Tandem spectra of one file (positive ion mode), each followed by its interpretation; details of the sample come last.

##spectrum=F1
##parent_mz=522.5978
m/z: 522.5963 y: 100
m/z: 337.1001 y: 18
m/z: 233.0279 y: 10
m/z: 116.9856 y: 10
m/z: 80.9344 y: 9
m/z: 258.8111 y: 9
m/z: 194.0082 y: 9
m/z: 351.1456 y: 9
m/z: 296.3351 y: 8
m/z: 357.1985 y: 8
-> Ion formula probably C36H76N+. A better scan would help confirm this. tR 10.7 min.

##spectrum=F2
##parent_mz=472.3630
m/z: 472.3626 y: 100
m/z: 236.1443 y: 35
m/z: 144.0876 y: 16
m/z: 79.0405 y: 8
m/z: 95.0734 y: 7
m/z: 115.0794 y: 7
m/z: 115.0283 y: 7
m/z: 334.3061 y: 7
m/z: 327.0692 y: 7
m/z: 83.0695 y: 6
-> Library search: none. No confident formula. tR 6.0 min.

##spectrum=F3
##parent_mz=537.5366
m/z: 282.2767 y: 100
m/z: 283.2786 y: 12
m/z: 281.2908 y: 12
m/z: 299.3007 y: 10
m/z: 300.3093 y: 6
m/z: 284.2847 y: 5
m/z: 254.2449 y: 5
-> Ion formula probably C34H69N2O2+. A better scan would help confirm this. tR 12.2 min.

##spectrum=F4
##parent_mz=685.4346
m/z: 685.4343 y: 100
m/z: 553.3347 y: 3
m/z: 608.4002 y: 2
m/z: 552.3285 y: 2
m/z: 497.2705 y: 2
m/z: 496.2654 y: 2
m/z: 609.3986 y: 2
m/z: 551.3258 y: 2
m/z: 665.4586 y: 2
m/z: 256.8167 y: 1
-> Ion formula probably C42H63NaO4P+. Another ion of the same compound would help confirm this. tR 11.1 min.

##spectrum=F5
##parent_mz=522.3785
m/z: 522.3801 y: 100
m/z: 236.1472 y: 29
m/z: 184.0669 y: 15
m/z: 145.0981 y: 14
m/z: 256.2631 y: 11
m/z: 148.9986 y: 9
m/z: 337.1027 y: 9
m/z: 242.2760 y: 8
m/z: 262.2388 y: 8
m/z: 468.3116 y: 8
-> Ion formula probably C30H52NO6+. tR 6.1 min.

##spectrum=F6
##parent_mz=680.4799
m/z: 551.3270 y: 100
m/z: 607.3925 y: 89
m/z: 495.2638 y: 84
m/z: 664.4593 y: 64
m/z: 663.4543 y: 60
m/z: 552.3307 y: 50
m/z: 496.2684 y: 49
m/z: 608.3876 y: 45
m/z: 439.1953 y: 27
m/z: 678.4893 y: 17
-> Ion formula probably C42H67NO4P+. tR 11.1 min.

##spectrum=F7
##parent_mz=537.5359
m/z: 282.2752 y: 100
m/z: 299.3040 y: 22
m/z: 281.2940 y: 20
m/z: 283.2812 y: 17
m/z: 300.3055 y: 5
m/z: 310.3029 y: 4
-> Ion formula probably C34H69N2O2+. A better scan would help confirm this. Much of the strong signal is not assigned to this ion. tR 12.2 min.

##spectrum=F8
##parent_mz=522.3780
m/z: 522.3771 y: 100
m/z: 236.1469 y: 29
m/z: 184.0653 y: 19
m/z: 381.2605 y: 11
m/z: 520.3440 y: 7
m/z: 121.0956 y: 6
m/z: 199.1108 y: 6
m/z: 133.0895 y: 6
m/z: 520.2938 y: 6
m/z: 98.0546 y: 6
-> Ion formula probably C30H52NO6+. tR 6.1 min.

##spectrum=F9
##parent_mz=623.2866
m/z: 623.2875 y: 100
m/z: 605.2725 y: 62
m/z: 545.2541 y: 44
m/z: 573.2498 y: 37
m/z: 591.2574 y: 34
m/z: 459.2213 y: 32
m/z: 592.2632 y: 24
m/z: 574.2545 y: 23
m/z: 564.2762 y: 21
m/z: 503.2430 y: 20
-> Ion formula probably C36H39N4O6+. tR 8.5 min.

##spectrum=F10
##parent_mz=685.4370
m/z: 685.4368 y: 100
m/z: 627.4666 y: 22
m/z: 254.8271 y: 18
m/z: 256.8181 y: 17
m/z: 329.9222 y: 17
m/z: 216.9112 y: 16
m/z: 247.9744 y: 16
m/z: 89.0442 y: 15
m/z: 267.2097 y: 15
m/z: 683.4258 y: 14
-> Ion formula probably C42H63NaO4P+. Another ion of the same compound would help confirm this. Much of the strong signal is not assigned to this ion. tR 11.1 min.

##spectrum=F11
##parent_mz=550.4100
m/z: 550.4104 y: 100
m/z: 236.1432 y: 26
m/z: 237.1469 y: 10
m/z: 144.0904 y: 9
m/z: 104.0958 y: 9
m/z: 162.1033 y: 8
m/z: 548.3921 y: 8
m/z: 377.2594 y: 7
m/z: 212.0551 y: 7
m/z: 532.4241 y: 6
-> Ion formula probably C32H56NO6+. tR 6.4 min.

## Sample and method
Source given for the study: Porites
Mass spectrometer: maXis
Study design: Metabolomics of coral and algal interface samples, with Porites coral listed as the organism. Blanks and pooled QC runs are included.
Sample: method: maXis QTOF
Study: Coral Interface Metabolomics
Keywords: Coral
